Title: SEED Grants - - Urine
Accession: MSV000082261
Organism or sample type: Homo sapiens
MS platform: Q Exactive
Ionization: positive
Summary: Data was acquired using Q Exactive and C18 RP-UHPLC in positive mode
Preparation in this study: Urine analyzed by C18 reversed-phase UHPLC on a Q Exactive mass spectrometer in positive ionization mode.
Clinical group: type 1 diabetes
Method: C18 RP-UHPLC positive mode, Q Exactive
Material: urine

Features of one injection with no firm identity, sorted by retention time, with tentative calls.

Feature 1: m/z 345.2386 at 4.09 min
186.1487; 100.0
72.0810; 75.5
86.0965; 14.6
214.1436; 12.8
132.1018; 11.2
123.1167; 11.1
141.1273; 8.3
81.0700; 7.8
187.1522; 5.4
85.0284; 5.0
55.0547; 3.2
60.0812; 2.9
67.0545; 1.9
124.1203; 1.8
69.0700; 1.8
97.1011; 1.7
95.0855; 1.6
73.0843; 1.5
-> Low-mass fragments fit 141.1273 C9H17O+, 132.1018 C6H14NO2+, 123.1167 C9H15+, 86.0965 C5H12N+, 81.0700 C6H9+, 72.0810 C4H10N+. Formula candidates: C17H33N2O5+, score 0.31.

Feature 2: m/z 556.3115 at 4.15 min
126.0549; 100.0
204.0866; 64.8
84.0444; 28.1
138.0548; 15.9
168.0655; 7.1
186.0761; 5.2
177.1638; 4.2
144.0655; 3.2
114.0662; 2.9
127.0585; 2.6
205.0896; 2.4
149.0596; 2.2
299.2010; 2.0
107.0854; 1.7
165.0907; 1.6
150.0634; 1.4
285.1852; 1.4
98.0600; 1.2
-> Tentative composition C28H46NO10+. (p = 0.68).
Peak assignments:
- 204.0866 C8H14NO5+
- 186.0761 C8H12NO4+
- 177.1638 C13H21+
- 168.0655 C8H10NO3+
- 138.0548 C7H8NO2+
- 126.0549 C6H8NO2+
- 84.0444 C4H6NO+

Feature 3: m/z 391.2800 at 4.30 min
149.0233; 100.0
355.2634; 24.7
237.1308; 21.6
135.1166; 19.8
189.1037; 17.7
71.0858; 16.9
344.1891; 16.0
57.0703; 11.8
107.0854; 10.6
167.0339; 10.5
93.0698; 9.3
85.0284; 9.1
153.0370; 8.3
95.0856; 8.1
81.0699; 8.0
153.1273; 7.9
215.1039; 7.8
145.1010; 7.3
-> Low-mass fragments fit 153.1273 C10H17O+, 145.1010 C11H13+, 135.1166 C10H15+, 107.0854 C8H11+, 95.0856 C7H11+, 93.0698 C7H9+, 85.0284 C4H5O2+, 81.0699 C6H9+, 71.0858 C5H11+, 57.0703 C4H9+.

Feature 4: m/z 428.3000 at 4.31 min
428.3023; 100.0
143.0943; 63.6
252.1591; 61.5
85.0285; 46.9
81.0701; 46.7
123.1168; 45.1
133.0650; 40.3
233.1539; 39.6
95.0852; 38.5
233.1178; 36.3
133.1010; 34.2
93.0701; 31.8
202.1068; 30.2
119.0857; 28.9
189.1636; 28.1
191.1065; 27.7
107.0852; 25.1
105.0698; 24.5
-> Tentative composition C23H42NO6+. (p = 0.51).
Peak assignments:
- 428.3023 C23H42NO6+ (precursor)
- 252.1591 C14H22NO3+ (C9H20O3 lost)
- 233.1539 C15H21O2+ (C8H21NO4 lost)
- 233.1178 C14H17O3+ (C9H25NO3 lost)
- 202.1068 C9H16NO4+
- 191.1065 C12H15O2+
- 189.1636 C14H21+
- 133.1010 C10H13+
- 133.0650 C9H9O+
- 123.1168 C9H15+
- 119.0857 C9H11+
- 107.0852 C8H11+
- 105.0698 C8H9+
- 95.0852 C7H11+
- 93.0701 C7H9+
- 85.0285 C4H5O2+
- 81.0701 C6H9+

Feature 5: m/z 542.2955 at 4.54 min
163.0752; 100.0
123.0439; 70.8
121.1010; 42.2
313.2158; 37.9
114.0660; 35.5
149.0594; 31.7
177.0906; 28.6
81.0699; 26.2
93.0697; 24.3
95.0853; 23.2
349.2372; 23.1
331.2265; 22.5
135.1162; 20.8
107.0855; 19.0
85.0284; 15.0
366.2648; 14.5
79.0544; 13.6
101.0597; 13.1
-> Mass differences fit C6H8O6 to 366.2648. Formula candidates: C27H44NO10+, score 0.84. If C27H44NO10+: fragments: 366.2648 C21H36NO4+, 349.2372 C21H33O4+, 331.2265 C21H31O3+, 313.2158 C21H29O2+, 177.0906 C11H13O2+, 163.0752 C10H11O2+, 149.0594 C9H9O2+, 135.1162 C10H15+, 123.0439 C7H7O2+, 121.1010 C9H13+, 107.0855 C8H11+, 101.0597 C5H9O2+, 95.0853 C7H11+, 93.0697 C7H9+, 85.0284 C4H5O2+, 81.0699 C6H9+, 79.0544 C6H7+.

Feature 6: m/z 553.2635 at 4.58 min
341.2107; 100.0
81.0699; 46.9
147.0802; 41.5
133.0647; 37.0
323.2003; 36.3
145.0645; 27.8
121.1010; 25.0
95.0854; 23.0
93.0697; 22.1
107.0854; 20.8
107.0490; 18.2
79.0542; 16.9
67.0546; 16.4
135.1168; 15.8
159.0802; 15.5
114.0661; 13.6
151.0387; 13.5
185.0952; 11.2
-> Formula candidates: C28H41O11+, score 0.82. Top candidate: [M+H]+ of C28H40O11. If C28H41O11+: main product ions: 341.2107 C22H29O3+, 323.2003 C22H27O2+, 185.0952 C13H13O+, 159.0802 C11H11O+, 151.0387 C8H7O3+, 147.0802 C10H11O+, 145.0645 C10H9O+, 135.1168 C10H15+, 133.0647 C9H9O+, 121.1010 C9H13+, 107.0854 C8H11+, 107.0490 C7H7O+, 95.0854 C7H11+, 93.0697 C7H9+, 81.0699 C6H9+, 79.0542 C6H7+, 67.0546 C5H7+.

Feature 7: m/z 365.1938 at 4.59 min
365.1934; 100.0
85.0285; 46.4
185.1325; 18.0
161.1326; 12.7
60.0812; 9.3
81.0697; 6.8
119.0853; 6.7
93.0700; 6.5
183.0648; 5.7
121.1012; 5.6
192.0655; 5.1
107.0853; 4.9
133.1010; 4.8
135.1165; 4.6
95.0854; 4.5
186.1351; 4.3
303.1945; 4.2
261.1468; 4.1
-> Tentative composition C18H30NaO6+. This scan alone may not settle the call. (p = 0.81).
Peak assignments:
- 365.1934 C18H30NaO6+ (precursor)
- 261.1468 C14H22NaO3+ (C4H8O3 lost)
- 185.1325 C14H17+ (C4H13NaO6 lost)
- 183.0648 C9H11O4+ (C9H19NaO2 lost)
- 161.1326 C12H17+
- 135.1165 C10H15+
- 133.1010 C10H13+
- 121.1012 C9H13+
- 119.0853 C9H11+
- 107.0853 C8H11+
- 95.0854 C7H11+
- 93.0700 C7H9+
- 85.0285 C4H5O2+
- 81.0697 C6H9+

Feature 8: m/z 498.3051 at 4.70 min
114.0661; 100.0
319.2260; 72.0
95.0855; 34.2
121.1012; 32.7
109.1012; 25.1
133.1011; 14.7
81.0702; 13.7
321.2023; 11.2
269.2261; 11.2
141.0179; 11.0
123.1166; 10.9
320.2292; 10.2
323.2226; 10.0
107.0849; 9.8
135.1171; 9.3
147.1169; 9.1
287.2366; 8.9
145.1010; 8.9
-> Tentative composition C26H44NO8+. (p = 0.59).
Peak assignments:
- 323.2226 C19H31O4+ (C7H13NO4 lost)
- 319.2260 C20H31O3+ (C6H13NO5 lost)
- 287.2366 C20H31O+
- 269.2261 C20H29+
- 147.1169 C11H15+
- 145.1010 C11H13+
- 141.0179 C6H5O4+
- 135.1171 C10H15+
- 133.1011 C10H13+
- 123.1166 C9H15+
- 121.1012 C9H13+
- 109.1012 C8H13+
- 107.0849 C8H11+
- 95.0855 C7H11+
- 81.0702 C6H9+

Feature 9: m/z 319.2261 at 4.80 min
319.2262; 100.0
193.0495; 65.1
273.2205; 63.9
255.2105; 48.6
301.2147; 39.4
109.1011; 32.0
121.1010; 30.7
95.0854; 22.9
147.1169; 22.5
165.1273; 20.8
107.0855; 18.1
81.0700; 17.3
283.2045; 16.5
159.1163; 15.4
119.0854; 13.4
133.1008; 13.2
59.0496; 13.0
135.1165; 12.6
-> Ion C20H31O3+, likely [M+H]+ of C20H30O3; structure open. (p = 0.85).
Peak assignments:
- 319.2262 C20H31O3+ (precursor)
- 301.2147 C20H29O2+ (H2O lost)
- 283.2045 C20H27O+ (2 H2O lost)
- 273.2205 C19H29O+ (CH2O2 lost)
- 255.2105 C19H27+ (CH2O2 + H2O lost)
- 165.1273 C11H17O+ (C9H14O2 lost)
- 159.1163 C12H15+ (C8H16O3 lost)
- 147.1169 C11H15+ (C9H16O3 lost)
- 135.1165 C10H15+ (C10H16O3 lost)
- 133.1008 C10H13+ (C10H18O3 lost)
- 121.1010 C9H13+ (C11H18O3 lost)
- 119.0854 C9H11+
- 109.1011 C8H13+
- 107.0855 C8H11+
- 95.0854 C7H11+
- 81.0700 C6H9+
- 59.0496 C3H7O+
Structure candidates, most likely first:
- Steviol, C=C1CC23CCC4C(C)(C(=O)O)CCCC4(C)C2CCC1(O)C3 as [M+H]+, p=0.46
- Isosteviol, CC12CCC3C(CCC4C(C)(C(=O)O)CCCC34C)(CC1=O)C2 as [M+H]+, p=0.27
- C=C1CCC2C(C)(C(=O)O)CCCC2(C)C1CCC(=CCO)CO as [M+H-H2O]+, p=0.04
- something else, p=0.23

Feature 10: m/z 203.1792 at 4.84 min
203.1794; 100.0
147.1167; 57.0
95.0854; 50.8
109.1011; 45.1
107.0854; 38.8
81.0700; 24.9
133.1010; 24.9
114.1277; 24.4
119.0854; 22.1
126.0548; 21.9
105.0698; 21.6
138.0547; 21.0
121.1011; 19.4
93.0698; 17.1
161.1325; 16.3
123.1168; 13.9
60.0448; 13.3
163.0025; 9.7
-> Mass differences fit C3H6 to 161.1325, C4H8 to 147.1167. Low-mass fragments fit 161.1325 C12H17+, 147.1167 C11H15+, 133.1010 C10H13+, 123.1168 C9H15+, 121.1011 C9H13+, 119.0854 C9H11+, 109.1011 C8H13+, 107.0854 C8H11+, 105.0698 C8H9+, 95.0854 C7H11+, 93.0698 C7H9+, 81.0700 C6H9+.

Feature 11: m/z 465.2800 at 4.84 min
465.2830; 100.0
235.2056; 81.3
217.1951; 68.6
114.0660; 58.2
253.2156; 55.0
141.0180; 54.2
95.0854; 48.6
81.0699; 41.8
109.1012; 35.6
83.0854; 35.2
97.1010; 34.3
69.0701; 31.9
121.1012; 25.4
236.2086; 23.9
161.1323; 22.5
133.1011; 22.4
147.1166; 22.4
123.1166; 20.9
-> Low-mass fragments fit 161.1323 C12H17+, 147.1166 C11H15+, 133.1011 C10H13+, 123.1166 C9H15+, 121.1012 C9H13+, 114.0660 C4H8N3O+, 109.1012 C8H13+, 97.1010 C7H13+, 95.0854 C7H11+, 83.0854 C6H11+, 81.0699 C6H9+, 69.0701 C5H9+.

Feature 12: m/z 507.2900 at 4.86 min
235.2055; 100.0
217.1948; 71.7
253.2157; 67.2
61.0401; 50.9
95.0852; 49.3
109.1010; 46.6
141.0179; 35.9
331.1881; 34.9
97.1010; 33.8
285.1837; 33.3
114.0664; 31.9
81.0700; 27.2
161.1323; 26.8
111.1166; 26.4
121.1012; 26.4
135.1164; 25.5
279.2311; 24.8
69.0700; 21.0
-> Low-mass fragments fit 161.1323 C12H17+, 135.1164 C10H15+, 121.1012 C9H13+, 111.1166 C8H15+, 109.1010 C8H13+, 97.1010 C7H13+, 95.0852 C7H11+, 81.0700 C6H9+, 69.0700 C5H9+.

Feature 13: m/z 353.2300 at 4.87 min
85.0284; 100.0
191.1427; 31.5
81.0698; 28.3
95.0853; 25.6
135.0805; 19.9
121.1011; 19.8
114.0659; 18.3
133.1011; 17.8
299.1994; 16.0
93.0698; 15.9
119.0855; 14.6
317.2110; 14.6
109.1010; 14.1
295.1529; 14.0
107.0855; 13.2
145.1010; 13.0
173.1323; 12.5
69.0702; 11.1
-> Tentative composition C20H33O5+. This scan alone may not settle the call. (p = 0.69).
Peak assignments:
- 317.2110 C20H29O3+ (2 H2O lost)
- 299.1994 C20H27O2+ (3 H2O lost)
- 295.1529 C16H23O5+ (C4H10 lost)
- 191.1427 C13H19O+ (C7H14O4 lost)
- 173.1323 C13H17+ (C7H16O5 lost)
- 145.1010 C11H13+
- 135.0805 C9H11O+
- 133.1011 C10H13+
- 121.1011 C9H13+
- 119.0855 C9H11+
- 109.1010 C8H13+
- 107.0855 C8H11+
- 95.0853 C7H11+
- 93.0698 C7H9+
- 85.0284 C4H5O2+
- 81.0698 C6H9+
- 69.0702 C5H9+

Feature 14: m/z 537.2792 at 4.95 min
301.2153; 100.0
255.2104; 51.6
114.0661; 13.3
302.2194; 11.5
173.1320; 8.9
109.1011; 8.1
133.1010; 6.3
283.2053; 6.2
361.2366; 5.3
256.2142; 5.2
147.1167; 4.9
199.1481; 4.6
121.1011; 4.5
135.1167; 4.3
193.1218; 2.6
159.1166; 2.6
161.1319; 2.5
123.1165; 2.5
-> Low-mass fragments fit 173.1320 C13H17+, 133.1010 C10H13+, 114.0661 C4H8N3O+, 109.1011 C8H13+. Formula candidates: C27H41N2O9+, score 0.42.

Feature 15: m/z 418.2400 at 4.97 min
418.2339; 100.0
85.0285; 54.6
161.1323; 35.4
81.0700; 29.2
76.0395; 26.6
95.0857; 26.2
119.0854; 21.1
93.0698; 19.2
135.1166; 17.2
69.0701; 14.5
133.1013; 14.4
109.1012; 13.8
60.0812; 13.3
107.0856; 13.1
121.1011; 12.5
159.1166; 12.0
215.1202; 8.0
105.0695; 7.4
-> Formula candidates: C24H36NO3S+, score 0.82; C18H37NNaO8+, score 0.08. Top candidate: [M+H]+ of C24H35NO3S. If C24H36NO3S+: peaks explained: 161.1323 C12H17+, 159.1166 C12H15+, 135.1166 C10H15+, 133.1013 C10H13+, 121.1011 C9H13+, 119.0854 C9H11+, 109.1012 C8H13+, 107.0856 C8H11+, 105.0695 C8H9+, 95.0857 C7H11+, 93.0698 C7H9+, 85.0285 C4H5O2+, 81.0700 C6H9+, 76.0395 C2H6NO2+, 69.0701 C5H9+, 60.0812 C3H10N+.
